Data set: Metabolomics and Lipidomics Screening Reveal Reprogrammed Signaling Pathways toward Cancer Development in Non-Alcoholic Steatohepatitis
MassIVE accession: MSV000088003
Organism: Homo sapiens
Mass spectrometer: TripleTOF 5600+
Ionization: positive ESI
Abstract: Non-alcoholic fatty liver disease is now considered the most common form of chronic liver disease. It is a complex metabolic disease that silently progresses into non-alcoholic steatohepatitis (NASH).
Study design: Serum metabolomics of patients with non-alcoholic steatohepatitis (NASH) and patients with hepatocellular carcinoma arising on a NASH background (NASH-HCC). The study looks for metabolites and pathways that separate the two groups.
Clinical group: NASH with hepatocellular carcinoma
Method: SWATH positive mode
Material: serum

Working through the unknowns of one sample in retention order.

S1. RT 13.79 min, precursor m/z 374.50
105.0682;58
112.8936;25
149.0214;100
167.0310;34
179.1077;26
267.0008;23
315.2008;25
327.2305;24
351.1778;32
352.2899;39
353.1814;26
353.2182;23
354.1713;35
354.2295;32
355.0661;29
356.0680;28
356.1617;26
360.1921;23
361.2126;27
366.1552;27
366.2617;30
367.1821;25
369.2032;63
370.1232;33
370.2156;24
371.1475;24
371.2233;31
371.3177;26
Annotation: Likely siloxane background ion. This scan alone may not settle the call.

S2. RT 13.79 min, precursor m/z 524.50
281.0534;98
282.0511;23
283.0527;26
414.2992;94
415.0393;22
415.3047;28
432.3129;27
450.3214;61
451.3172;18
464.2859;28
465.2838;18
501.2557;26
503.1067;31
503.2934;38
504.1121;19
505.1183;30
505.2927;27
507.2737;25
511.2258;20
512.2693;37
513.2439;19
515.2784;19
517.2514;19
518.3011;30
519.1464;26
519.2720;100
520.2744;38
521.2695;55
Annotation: Likely siloxane background ion. This scan alone may not settle the call.

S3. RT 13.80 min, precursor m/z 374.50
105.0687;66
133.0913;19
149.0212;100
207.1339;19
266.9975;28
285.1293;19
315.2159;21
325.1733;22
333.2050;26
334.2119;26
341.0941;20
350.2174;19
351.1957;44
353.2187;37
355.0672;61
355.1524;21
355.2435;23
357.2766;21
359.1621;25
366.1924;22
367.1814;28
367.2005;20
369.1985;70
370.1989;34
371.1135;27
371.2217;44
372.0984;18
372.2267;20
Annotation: Likely siloxane background ion. This scan alone may not settle the call.

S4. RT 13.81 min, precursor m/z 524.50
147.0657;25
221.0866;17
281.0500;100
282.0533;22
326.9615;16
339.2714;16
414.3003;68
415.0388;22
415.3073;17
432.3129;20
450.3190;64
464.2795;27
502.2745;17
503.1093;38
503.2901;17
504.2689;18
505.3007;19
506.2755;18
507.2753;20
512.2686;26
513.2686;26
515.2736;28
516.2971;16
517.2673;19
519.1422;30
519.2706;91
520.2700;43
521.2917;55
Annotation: Likely siloxane background ion. This scan alone may not settle the call.

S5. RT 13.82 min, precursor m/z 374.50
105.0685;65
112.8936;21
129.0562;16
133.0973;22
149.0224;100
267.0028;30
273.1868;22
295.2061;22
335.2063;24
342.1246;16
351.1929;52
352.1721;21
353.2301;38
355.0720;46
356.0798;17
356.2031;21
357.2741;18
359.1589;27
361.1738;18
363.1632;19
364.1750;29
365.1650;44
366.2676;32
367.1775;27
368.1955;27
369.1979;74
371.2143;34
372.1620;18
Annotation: Likely siloxane background ion. This scan alone may not settle the call.

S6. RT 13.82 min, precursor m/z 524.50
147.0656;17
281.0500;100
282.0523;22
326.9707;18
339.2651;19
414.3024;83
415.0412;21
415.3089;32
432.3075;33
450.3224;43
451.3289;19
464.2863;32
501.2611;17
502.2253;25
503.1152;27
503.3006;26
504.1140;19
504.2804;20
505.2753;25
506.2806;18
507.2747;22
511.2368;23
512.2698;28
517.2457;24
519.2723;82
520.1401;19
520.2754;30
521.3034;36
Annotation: Likely siloxane background ion. This scan alone may not settle the call.

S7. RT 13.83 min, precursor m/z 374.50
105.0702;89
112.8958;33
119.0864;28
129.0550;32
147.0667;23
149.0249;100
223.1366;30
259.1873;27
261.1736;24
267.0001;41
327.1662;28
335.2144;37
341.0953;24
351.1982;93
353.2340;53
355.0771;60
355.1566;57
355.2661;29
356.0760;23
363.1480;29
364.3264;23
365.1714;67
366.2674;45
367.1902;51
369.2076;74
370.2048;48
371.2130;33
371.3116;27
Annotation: Likely siloxane background ion. This scan alone may not settle the call.

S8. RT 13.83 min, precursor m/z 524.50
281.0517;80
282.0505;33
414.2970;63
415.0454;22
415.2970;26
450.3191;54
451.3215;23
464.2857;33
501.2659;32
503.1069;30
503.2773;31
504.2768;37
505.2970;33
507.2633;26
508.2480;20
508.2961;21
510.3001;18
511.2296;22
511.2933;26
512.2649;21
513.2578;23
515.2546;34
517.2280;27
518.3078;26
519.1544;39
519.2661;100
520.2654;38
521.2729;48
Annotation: Likely siloxane background ion. This scan alone may not settle the call.
